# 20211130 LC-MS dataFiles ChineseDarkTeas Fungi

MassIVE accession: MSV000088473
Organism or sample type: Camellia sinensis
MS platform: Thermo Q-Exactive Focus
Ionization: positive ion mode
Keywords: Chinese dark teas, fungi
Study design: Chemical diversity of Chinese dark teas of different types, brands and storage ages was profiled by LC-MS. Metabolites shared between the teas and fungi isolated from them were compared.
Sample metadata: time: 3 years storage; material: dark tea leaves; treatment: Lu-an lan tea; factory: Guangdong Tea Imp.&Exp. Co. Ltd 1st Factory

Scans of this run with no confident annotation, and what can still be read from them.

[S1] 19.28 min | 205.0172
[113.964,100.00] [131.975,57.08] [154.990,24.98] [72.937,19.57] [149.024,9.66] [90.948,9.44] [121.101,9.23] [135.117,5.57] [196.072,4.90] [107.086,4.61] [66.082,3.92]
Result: Likely inorganic or metal-containing ion.

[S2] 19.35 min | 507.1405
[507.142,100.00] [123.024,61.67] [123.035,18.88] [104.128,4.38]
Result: Best ion formula, uncertain: C32H21F2O4+. A better scan would help confirm this.
Annotated peaks: 123.024 C7H4FO+; 507.142 C32H21F2O4+ precursor

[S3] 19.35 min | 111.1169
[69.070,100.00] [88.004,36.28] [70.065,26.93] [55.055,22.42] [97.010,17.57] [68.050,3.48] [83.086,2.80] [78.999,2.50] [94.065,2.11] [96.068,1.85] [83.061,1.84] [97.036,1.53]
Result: Precursor loses C3H6 to 69.070, C4H8 to 55.055. Low-mass fragments fit 69.070 C5H9+, 55.055 C4H7+. No formula scored well. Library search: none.

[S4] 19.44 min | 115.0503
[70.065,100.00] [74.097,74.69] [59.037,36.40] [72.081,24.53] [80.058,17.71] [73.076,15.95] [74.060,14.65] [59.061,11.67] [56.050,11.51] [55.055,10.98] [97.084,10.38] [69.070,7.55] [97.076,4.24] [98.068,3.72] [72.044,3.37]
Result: Best ion formula, uncertain: C4H7N2O2+.

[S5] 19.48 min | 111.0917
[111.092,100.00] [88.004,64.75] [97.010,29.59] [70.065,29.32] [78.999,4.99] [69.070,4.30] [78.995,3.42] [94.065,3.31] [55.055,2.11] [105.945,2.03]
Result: Best ion formula, uncertain: C6H11N2+.

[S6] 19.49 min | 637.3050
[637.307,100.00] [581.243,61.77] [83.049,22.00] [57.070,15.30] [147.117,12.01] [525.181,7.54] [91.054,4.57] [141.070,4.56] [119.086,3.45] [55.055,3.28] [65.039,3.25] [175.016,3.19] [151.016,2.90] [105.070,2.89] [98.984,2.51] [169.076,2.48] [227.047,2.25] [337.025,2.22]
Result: Best ion formula, uncertain: C33H51O8P2+.
Ranked candidates for C33H50O8P2 [M+H]+: CC(C)(C)c1ccc(OP2(=O)OCC3(CO2)COP(=O)(Oc2ccc(C(C)(C)C)cc2C(C)(C)C)OC3)c(C(C)(C)C)c1 (0.49); something else (0.51)
Annotated peaks: 55.055 C4H7+; 57.070 C4H9+; 65.039 C5H5+; 83.049 C5H7O+; 91.054 C7H7+; 98.984 H4O4P+; 105.070 C8H9+; 119.086 C9H11+; 141.070 C11H9+; 147.117 C11H15+; 151.016 C4H8O4P+; 175.016 C6H8O4P+; 525.181 C25H35O8P2+; 581.243 C29H43O8P2+ loss of C4H8; 637.307 C33H51O8P2+ precursor

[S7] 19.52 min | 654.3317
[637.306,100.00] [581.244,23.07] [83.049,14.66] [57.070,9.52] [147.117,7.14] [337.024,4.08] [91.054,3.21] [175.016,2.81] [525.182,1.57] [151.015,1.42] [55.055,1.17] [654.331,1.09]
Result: Tentatively CC(C)(C)c1ccc(OP2(=O)OCC3(CO2)COP(=O)(Oc2ccc(C(C)(C)C)cc2C(C)(C)C)OC3)c(C(C)(C)C)c1 (C33H50O8P2, [M+NH4]+).
Ranked candidates for C33H50O8P2 [M+NH4]+: CC(C)(C)c1ccc(OP2(=O)OCC3(CO2)COP(=O)(Oc2ccc(C(C)(C)C)cc2C(C)(C)C)OC3)c(C(C)(C)C)c1 (0.61); something else (0.39)
Annotated peaks: 57.070 C4H9+; 83.049 C5H7O+; 147.117 C11H15+; 337.024 C11H15O8P2+; 581.244 C29H43O8P2+ loss of C4H11N; 637.306 C33H51O8P2+ loss of NH3; 654.331 C33H54NO8P2+ precursor

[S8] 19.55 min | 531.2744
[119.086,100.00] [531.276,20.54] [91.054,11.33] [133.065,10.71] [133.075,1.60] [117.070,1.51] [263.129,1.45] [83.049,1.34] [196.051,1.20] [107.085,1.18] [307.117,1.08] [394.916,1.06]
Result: Best ion formula, uncertain: C33H39O6+. Another ion of the same compound would help confirm this.
Annotated peaks: 91.054 C7H7+; 119.086 C9H11+; 133.065 C9H9O+; 531.276 C33H39O6+ precursor

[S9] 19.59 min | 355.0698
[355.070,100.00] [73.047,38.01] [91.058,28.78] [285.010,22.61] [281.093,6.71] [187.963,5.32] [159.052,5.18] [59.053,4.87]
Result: Likely siloxane background ion.

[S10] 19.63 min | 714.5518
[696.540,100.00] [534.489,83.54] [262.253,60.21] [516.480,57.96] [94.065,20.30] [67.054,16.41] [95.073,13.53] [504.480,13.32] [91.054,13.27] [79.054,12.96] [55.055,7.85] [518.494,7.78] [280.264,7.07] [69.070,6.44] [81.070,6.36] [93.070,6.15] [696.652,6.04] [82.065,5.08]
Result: Tentatively the lipid HexCer 34:2;O3 (C40H75NO9, [M+H]+).
Annotated peaks: 55.055 C4H7+; 67.054 C5H7+; 69.070 C5H9+; 79.054 C6H7+; 81.070 C6H9+; 82.065 C5H8N+; 91.054 C7H7+; 93.070 C7H9+; 94.065 C6H8N+; 262.253 C18H32N+; 280.264 C18H34NO+; 504.480 C33H62NO2+; 516.480 C34H62NO2+; 518.494 C34H64NO2+; 534.489 C34H64NO3+; 696.540 C40H74NO8+ loss of H2O

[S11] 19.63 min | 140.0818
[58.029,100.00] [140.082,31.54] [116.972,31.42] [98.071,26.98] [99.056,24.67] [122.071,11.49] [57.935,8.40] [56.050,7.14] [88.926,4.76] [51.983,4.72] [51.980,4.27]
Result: C6H10N3O+; most likely C6H9N3O as [M+H]+. No structure assigned.
Ranked candidates for C6H9N3O [M+H]+: 2-methoxy-4,6-dimethyl-1,3,5-triazine, COc1nc(C)nc(C)n1 (0.15); something else (0.85)
Annotated peaks: 56.050 C3H6N+ loss of C3H4N2O; 58.029 C2H4NO+ loss of C4H6N2; 98.071 C4H8N3+ loss of C2H2O; 99.056 C4H7N2O+ loss of C2H3N; 122.071 C6H8N3+ loss of H2O; 140.082 C6H10N3O+ precursor

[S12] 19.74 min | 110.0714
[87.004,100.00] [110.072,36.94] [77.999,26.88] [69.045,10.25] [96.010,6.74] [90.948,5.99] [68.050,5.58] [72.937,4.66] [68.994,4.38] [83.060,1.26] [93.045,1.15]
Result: C5H8N3+; most likely C5H7N3 as [M+H]+. No structure assigned. Some main peaks are unassigned, so the spectrum may be mixed.

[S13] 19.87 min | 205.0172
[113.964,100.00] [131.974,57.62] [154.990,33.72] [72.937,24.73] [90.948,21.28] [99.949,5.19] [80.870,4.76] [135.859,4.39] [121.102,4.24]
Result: Likely inorganic or metal-containing ion.

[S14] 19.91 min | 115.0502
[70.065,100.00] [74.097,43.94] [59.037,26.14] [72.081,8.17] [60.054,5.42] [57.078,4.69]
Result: Composition C4H7N2O2+; not identified further.

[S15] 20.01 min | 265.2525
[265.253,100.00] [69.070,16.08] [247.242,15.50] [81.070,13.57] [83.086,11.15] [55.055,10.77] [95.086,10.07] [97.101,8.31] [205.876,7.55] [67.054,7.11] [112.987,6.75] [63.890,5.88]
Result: Tentatively the lipid FA 18:1 (C18H34O2, [M+H-H2O]+). A better scan would help confirm this.
Annotated peaks: 55.055 C4H7+; 67.054 C5H7+; 69.070 C5H9+; 81.070 C6H9+; 83.086 C6H11+; 95.086 C7H11+; 97.101 C7H13+; 247.242 C18H31+ loss of H2O; 265.253 C18H33O+ precursor

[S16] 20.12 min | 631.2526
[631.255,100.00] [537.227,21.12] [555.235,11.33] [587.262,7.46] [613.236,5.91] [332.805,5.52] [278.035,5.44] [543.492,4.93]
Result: Ranked ion formulas (unconfirmed): C34H40NaO10+, score 0.16. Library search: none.

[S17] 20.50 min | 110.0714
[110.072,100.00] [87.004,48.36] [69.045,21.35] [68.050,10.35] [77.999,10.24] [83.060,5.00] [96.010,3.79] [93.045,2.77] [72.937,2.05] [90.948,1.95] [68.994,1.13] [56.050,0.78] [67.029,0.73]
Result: Best ion formula, uncertain: C5H8N3+.

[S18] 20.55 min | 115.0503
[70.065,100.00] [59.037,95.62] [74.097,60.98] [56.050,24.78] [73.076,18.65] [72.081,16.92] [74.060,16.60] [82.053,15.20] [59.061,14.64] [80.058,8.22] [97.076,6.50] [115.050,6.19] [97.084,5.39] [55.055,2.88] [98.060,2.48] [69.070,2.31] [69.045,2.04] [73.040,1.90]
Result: Best ion formula, uncertain: C4H7N2O2+.

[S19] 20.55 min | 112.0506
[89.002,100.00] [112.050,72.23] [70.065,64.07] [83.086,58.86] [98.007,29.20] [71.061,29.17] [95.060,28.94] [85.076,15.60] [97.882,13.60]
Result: Best ion formula, uncertain: C4H6N3O+. May be an in-source fragment.

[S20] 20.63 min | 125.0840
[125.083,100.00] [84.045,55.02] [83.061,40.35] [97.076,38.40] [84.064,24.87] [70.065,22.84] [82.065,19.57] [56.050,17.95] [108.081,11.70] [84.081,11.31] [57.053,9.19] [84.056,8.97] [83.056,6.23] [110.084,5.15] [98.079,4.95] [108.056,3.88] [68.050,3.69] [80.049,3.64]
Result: Low-mass fragments fit 108.081 C7H10N+, 108.056 C5H6N3+, 97.076 C5H9N2+, 84.081 C5H10N+, 84.056 C3H6N3+, 84.045 C4H6NO+, 83.061 C4H7N2+, 82.065 C5H8N+, 80.049 C5H6N+, 70.065 C4H8N+, 68.050 C4H6N+, 56.050 C3H6N+. Commonly read as 84.081 (lysine or pipecolate immonium), 84.045 (glutamate or glutamine fragment), 70.065 (proline immonium), though other structures fit. No formula scored well. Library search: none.

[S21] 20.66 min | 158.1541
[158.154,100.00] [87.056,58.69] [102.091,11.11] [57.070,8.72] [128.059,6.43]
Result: C9H20NO+; most likely C9H19NO as [M+H]+. No structure assigned.

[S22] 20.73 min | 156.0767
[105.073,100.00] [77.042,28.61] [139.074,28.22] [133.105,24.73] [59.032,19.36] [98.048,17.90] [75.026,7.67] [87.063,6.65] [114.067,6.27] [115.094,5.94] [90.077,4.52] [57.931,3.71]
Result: Best ion formula, uncertain: C6H10N3O2+. A better scan would help confirm this. Some main peaks are unassigned, so the spectrum may be mixed.

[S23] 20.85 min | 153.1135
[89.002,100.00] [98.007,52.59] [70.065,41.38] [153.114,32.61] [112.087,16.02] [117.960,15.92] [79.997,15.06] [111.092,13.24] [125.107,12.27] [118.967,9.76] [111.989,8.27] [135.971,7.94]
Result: Composition C7H13N4+; not identified further. A better scan would help confirm this.

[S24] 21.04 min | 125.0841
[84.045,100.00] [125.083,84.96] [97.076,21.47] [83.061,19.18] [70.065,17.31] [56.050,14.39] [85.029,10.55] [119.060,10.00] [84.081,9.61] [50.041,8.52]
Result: Low-mass fragments fit 97.076 C5H9N2+, 84.081 C5H10N+, 84.045 C4H6NO+, 83.061 C4H7N2+, 70.065 C4H8N+, 56.050 C3H6N+. Commonly read as 84.045 (glutamate or glutamine fragment), 70.065 (proline immonium), though other structures fit. No formula scored well. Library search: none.

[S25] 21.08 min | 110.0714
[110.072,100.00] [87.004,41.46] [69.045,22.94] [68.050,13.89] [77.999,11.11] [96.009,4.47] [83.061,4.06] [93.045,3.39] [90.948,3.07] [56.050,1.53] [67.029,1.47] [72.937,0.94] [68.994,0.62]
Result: Best ion formula, uncertain: C5H8N3+.
